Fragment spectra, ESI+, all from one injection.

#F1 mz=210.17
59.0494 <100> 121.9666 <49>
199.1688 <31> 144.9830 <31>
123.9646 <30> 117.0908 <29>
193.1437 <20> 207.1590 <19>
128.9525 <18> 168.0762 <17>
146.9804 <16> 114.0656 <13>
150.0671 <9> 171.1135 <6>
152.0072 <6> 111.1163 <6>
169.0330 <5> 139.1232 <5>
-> Formula: undetermined. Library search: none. It comes off at 1.9 min.

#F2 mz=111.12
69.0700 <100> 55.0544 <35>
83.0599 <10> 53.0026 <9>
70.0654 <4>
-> Formula: undetermined. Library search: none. It comes off at 1.9 min.

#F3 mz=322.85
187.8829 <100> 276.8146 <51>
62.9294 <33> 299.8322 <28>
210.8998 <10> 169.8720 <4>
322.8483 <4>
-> Reads as inorganic or metal-containing ion. It comes off at 1.9 min.

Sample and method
Source: Homo sapiens
Instrument: Q Exactive
This injection: smoking: NonSmoker; material: urine; method: pHILIC, Q Exactive, positive mode MS/MS; extract: chloroform/methanol/water (1:3:1); clinical group: resistant hypertension patients
Data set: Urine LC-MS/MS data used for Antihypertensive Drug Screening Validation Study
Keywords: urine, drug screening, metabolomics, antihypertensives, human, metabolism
